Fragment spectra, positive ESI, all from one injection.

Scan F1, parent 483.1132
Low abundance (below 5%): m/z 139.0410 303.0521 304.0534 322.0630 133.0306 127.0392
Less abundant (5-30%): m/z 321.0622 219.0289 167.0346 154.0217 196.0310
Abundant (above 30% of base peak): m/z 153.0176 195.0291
[M+H]+ of C21H22O13; a weak lead is O=C1c2c(O)cc(O)cc2OC(c2cc(O)c(O)c(OC3OC(CO)C(O)C(O)C3O)c2)C1O or something close to it. Likely class: Flavonoids. Observed at 105 s.
Peaks: 219.0289 C11H7O5+ | 195.0291 C9H7O5+ | 167.0346 C8H7O4+ | 153.0176 C7H5O4+

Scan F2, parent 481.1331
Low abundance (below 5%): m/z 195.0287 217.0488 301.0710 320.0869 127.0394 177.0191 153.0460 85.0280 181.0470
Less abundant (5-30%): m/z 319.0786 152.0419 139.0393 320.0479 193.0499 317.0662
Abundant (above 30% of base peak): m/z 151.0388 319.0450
Likely formula C22H24O12 ([M+H]+, ion C22H25O12+). Observed at 210 s.
Peaks: 319.0450 C15H11O8+ | 195.0287 C9H7O5+ | 193.0499 C10H9O4+ | 151.0388 C8H7O3+ | 139.0393 C7H7O3+

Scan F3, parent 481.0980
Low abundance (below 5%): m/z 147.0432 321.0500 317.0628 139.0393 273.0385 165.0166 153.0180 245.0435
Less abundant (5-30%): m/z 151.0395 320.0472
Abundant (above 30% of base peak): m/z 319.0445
[M+H]+ of C21H20O13; a weak lead is myricetin 4'-O-glucopyranoside, O=c1c(O)c(-c2cc(O)c(OC3OC(CO)C(O)C(O)C3O)c(O)c2)oc2cc(O)cc(O)c12 or something close to it. Likely class: Flavonoids. Observed at 211 s.
Peaks: 319.0445 C15H11O8+ | 151.0395 C8H7O3+ | 147.0432 C9H7O2+

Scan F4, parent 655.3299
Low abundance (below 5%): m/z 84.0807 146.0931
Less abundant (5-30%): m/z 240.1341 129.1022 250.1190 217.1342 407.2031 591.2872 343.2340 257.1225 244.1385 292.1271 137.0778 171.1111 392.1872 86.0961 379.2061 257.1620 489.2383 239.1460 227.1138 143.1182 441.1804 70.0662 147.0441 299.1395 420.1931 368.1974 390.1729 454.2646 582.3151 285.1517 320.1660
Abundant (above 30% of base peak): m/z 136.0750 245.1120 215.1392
Fragments with one fitting formula: 143.1182 C7H15N2O+, 136.0750 C8H10NO+, 129.1022 C6H13N2O+, 86.0961 C5H12N+. Commonly read as 136.0750 (tyrosine immonium), though other structures fit. Observed at 223 s.

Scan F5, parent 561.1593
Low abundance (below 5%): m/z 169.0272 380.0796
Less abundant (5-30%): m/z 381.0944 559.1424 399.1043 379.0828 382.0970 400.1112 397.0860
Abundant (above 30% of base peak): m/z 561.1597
Mass differences fit C6H12O6 to 381.0944. Tentative formulas, best first: C26H26N4NaO9+, score 0.10. Observed at 231 s.

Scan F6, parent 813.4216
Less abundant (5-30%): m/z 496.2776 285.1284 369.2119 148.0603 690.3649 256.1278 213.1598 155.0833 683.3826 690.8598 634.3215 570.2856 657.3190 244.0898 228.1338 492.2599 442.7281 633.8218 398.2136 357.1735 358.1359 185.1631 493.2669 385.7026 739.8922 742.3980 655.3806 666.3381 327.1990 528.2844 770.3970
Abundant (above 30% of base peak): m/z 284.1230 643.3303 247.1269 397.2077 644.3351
Fragments with one fitting formula: 148.0603 C5H10NO4+. Observed at 243 s.

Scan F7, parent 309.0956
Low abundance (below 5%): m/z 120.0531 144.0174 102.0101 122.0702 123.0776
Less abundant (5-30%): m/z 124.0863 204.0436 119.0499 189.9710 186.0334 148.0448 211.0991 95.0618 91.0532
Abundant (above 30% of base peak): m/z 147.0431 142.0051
Mass differences fit C6H10O5 to 147.0431. Fragments with one fitting formula: 124.0863 C6H10N3+. Observed at 252 s.

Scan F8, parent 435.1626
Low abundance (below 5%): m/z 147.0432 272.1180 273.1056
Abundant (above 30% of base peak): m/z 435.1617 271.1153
Likely CC(CC(C)OC1OC(CO)C(O)C(O)C1O)OC(=O)C=Cc1ccc(O)cc1 or a close isomer (C20H28O9, [M+Na]+). Observed at 257 s.
Structure candidates for C20H28O9 [M+Na]+, most likely first: CC(CC(C)OC1OC(CO)C(O)C(O)C1O)OC(=O)C=Cc1ccc(O)cc1: 0.46 | other: 0.54
Peaks: 435.1617 C20H28NaO9+ (precursor) | 271.1153 C11H20NaO6+ | 147.0432 C9H7O2+

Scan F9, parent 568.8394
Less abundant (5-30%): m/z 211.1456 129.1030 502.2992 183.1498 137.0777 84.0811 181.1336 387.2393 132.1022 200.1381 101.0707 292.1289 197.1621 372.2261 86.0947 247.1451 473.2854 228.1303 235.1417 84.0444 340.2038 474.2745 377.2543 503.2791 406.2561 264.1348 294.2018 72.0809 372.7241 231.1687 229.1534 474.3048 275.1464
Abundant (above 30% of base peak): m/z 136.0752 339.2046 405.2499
Fragments with one fitting formula: 136.0752 C8H10NO+, 132.1022 C6H14NO2+, 101.0707 C4H9N2O+, 84.0811 C5H10N+, 84.0444 C4H6NO+, 72.0809 C4H10N+. Commonly read as 136.0752 (tyrosine immonium), 84.0811 (lysine or pipecolate immonium), though other structures fit. Observed at 262 s.

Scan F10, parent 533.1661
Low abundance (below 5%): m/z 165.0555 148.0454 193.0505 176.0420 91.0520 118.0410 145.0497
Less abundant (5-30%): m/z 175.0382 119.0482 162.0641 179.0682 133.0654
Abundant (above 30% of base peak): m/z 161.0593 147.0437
Best ion formula, uncertain: C26H29O12+. Observed at 264 s.
Peaks: 175.0382 C10H7O3+ | 161.0593 C10H9O2+ | 147.0437 C9H7O2+ | 133.0654 C9H9O+ | 119.0482 C8H7O+

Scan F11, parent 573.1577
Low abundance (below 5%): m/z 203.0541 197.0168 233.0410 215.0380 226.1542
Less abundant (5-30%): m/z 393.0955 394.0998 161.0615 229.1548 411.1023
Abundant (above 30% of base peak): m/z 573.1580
Best ion formula, uncertain: C26H30NaO13+. Observed at 264 s.

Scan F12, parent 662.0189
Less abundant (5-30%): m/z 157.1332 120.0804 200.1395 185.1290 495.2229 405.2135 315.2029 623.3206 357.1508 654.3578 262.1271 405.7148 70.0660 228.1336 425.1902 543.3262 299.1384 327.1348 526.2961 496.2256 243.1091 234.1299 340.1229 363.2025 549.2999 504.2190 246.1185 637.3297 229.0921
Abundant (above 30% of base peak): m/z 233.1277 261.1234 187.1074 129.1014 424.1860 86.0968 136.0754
Fragments with one fitting formula: 157.1332 C8H17N2O+, 136.0754 C8H10NO+, 120.0804 C8H10N+, 86.0968 C5H12N+. Commonly read as 136.0754 (tyrosine immonium), 120.0804 (phenylalanine immonium), 86.0968 (leucine or isoleucine immonium), though other structures fit. Observed at 266 s.

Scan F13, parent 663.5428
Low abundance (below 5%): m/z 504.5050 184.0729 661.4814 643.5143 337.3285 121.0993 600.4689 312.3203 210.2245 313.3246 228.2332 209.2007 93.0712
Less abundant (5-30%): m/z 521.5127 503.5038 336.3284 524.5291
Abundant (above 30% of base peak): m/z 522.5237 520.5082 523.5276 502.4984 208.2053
Probably PE-Cer 34:0;O2, C36H75N2O6P, as [M+H]+. Observed at 525 s.
Peaks: 522.5237 C34H68NO2+ | 520.5082 C34H66NO2+ | 502.4984 C34H64NO+ | 208.2053 C14H26N+

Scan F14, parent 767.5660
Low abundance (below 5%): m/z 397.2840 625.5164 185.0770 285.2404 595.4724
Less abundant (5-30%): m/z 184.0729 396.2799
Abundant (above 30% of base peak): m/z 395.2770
Best ion formula, uncertain: C42H80NaO10+. Observed at 538 s.
Peaks: 395.2770 C21H40NaO5+

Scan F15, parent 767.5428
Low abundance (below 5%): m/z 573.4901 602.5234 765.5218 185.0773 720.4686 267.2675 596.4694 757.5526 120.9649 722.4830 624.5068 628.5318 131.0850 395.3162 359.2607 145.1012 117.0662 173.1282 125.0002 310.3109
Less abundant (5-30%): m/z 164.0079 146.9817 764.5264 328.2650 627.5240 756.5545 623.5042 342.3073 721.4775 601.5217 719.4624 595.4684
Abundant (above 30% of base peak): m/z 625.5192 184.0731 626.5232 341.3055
Best ion formula, uncertain: C43H77NO8P+. What was isolated is the M+1 isotope of that ion. Observed at 571 s.

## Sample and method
Source given for the study: food metagenome
Acquired on: maXis
Study design: Food and beverage samples from Italy, including plants, insects, dairy and processed foods, were profiled by untargeted LC-MS/MS after ethanol-water extraction. The design is a survey of many food types, with no treatment groups.
Sample: food source: complex; extract: ethanol-water (19:1); material: low-fat blueberry yogurt; method: C18 reverse phase, positive ESI, maXis Impact HD
Dataset: GFOP - Food - Italy - Italy plate2
